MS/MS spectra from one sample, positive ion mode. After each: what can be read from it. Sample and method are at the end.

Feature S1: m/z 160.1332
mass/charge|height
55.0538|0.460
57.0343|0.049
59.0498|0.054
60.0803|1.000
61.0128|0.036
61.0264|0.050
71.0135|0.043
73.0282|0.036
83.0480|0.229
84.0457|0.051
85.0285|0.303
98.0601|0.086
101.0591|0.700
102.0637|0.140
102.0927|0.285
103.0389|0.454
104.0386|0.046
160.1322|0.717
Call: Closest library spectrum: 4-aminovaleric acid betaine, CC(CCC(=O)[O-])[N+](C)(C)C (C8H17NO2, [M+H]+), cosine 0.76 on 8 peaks; too weak to name it. Tentative formulas, best first: C8H18NO2+ (50% of fragment height). Mass differences fit C3H9N to 101.0591. By mass alone: 60.0803 C3H10N+, 59.0498 C3H7O+, 55.0538 C4H7+. Elutes at 1.5 min.

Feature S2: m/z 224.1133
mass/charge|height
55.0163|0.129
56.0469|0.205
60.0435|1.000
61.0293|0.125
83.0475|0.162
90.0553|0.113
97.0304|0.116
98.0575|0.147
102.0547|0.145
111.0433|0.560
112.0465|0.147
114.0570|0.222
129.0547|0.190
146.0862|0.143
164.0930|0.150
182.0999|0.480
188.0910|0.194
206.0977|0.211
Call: C8H18NO6+; most likely C8H17NO6 as [M+H]+. No structure assigned. This scan alone may not settle the call. Confidence 0.92. Elutes at 1.4 min.
Ranked candidates for C8H17NO6 [M+H]+: N-(1,3,4,5,6-pentahydroxyhexan-2-yl)acetamide, CC(=O)NC(CO)C(O)C(O)C(O)CO 0.36; N-[(2S,3R,4R,5R)-2,3,4,5,6-pentahydroxyhexyl]acetamide, CC(=O)NCC(O)C(O)C(O)C(O)CO 0.22; N-(1,2,3,5-tetrahydroxy-4-methoxypentyl)acetamide, COC(CO)C(O)C(O)C(O)NC(C)=O 0.04; CC(=O)NC(CO)C(O)C(CO)OCO 0.03; not listed 0.35
Fragment ions: 60.0435 C2H6NO+; 61.0293 C2H5O2+; 90.0553 C3H8NO2+; 102.0547 C4H8NO2+; 111.0433 C6H7O2+; 129.0547 C6H9O3+ loss of C2H9NO3; 188.0910 C8H14NO4+ loss of 2 H2O

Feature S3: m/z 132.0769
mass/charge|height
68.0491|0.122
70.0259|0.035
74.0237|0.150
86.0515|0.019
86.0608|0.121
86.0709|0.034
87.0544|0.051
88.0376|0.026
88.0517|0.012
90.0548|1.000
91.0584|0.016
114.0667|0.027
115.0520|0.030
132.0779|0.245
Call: [M+H]+ of C4H9N3O2, probably Creatine, CN(CC(=O)O)C(=N)N. Class: Carboxylic acids and derivatives. Confidence 0.85. Elutes at 1.3 min.
Ranked candidates for C4H9N3O2 [M+H]+: Creatine, CN(CC(=O)O)C(=N)N 0.85; not listed 0.15
Fragment ions: 74.0237 C2H4NO2+ loss of C2H6N2; 87.0544 C3H7N2O+ loss of CH3NO; 90.0548 C3H8NO2+ loss of CH2N2; 132.0779 C4H10N3O2+ precursor

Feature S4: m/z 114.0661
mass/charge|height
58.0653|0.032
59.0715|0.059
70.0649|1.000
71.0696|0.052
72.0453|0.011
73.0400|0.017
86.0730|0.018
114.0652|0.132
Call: C4H8N3O+; most likely C4H7N3O as [M+H]+. No structure assigned. Elutes at 1.3 min.

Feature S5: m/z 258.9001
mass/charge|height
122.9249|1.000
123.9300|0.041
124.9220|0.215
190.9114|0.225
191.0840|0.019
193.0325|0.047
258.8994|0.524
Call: Likely inorganic or metal-containing ion. Confidence 0.80. Elutes at 1.1 min.

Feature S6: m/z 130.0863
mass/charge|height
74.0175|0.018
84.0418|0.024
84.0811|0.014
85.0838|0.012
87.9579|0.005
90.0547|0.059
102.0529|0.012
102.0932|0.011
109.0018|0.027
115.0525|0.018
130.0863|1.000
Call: C6H12NO2+; most likely C6H11NO2 as [M+H]+. No structure assigned. Elutes at 1.6 min.

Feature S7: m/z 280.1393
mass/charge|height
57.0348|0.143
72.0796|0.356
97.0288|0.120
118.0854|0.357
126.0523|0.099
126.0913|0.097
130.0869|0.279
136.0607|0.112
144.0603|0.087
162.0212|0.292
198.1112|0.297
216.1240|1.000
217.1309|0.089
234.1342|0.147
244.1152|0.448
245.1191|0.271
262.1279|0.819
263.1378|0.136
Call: Best ion formula, uncertain: C11H22NO7+. This scan alone may not settle the call. Elutes at 1.9 min.

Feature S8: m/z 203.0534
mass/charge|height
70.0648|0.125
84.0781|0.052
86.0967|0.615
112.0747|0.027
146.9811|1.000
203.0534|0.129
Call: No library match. Formula: undetermined. Elutes at 1.3 min.

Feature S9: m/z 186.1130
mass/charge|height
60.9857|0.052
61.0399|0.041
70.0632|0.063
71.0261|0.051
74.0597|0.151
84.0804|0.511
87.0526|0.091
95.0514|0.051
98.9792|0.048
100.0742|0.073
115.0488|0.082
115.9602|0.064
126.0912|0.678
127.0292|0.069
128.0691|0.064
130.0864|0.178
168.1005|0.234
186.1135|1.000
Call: C9H16NO3+; most likely C9H15NO3 as [M+H]+. No structure assigned. This scan alone may not settle the call. Confidence 0.80. Elutes at 1.9 min.
Ranked candidates for C9H15NO3 [M+H]+: 2-(1-acetylpiperidin-2-yl)acetic acid, CC(=O)N1CCCCC1CC(=O)O 0.14; not listed 0.86
Fragment ions: 74.0597 C3H8NO+; 84.0804 C5H10N+; 126.0912 C7H12NO+ loss of C2H4O2; 130.0864 C6H12NO2+ loss of C3H4O; 186.1135 C9H16NO3+ precursor

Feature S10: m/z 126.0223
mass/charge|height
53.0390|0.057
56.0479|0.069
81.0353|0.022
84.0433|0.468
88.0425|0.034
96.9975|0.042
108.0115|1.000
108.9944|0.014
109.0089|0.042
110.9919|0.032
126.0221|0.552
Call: [M+H]+ of C2H7NO3S, probably Taurine, NCCS(=O)(=O)O. Class: Organic sulfonic acids and derivatives. Confidence 0.89. Elutes at 1.3 min.
Ranked candidates for C2H7NO3S [M+H]+: Taurine, NCCS(=O)(=O)O 0.89; not listed 0.11
Fragment ions: 108.0115 C2H6NO2S+ loss of H2O; 126.0221 C2H8NO3S+ precursor

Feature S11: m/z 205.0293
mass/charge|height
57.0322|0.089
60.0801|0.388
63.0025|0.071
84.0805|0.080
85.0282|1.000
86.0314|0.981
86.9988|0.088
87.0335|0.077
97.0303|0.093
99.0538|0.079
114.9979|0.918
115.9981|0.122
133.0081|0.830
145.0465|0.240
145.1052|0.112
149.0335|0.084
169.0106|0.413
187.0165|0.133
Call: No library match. Formula: undetermined. Mass differences fit H2O to 187.0165. By mass alone: 85.0282 C4H5O2+. Possible markers: 85.0282 (the acylcarnitine marker). Elutes at 1.9 min.

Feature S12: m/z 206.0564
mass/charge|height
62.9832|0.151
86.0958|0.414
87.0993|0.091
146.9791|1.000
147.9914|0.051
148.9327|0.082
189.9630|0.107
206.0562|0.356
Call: Composition C5H14NNaO4P+; not identified further. This scan alone may not settle the call. Much of the strong signal is not assigned to this ion. Elutes at 1.2 min.

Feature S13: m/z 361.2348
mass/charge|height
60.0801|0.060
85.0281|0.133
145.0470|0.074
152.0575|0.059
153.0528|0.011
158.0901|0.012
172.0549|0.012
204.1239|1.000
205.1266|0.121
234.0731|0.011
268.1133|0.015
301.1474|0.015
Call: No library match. Formula: undetermined. By mass alone: 85.0281 C4H5O2+, 60.0801 C3H10N+. Elutes at 1.9 min.

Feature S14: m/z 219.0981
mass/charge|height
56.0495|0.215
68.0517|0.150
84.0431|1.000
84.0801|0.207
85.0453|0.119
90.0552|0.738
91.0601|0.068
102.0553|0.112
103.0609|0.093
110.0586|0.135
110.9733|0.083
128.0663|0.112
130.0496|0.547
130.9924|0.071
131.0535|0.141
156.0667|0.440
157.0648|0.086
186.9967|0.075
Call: Best ion formula, uncertain: C8H15N2O5+. This spectrum alone may not be enough to confirm it. Elutes at 1.8 min.

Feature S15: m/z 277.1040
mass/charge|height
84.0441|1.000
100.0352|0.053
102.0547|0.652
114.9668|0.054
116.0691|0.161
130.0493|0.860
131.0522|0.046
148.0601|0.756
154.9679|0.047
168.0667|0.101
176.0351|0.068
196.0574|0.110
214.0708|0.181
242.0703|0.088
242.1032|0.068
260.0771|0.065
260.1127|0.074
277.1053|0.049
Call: [M+H]+ of C10H16N2O7, probably .gamma.-Glutamyl-L-glutamic Acid, NC(CCC(=O)NC(CCC(=O)O)C(=O)O)C(=O)O. Confidence 0.81. Elutes at 1.5 min.
Ranked candidates for C10H16N2O7 [M+H]+: .gamma.-Glutamyl-L-glutamic Acid, NC(CCC(=O)NC(CCC(=O)O)C(=O)O)C(=O)O 0.81; Glu-glu, NC(CCC(=O)O)C(=O)NC(CCC(=O)O)C(=O)O 0.05; not listed 0.14
Fragment ions: 84.0441 C4H6NO+; 102.0547 C4H8NO2+ (piece *CCC(N)C(=O)O); 130.0493 C5H8NO3+ (piece *C(=O)CCC(N)C(=O)O); 148.0601 C5H10NO4+ (piece *NC(CCC(=O)O)C(=O)O); 214.0708 C9H12NO5+ loss of CH5NO2; 260.0771 C10H14NO7+ loss of NH3; 277.1053 C10H17N2O7+ precursor

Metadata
Organism listed for the study: Homo sapiens
Instrument: 6545 Q-TOF LC/MS
Dataset: Metabolomics Workbench ST001610 - GNPS Control (DMSO 0.1%; v/v) and 10 uM DRB18 treated A549 lung cancer cells in vitro for 48 hours
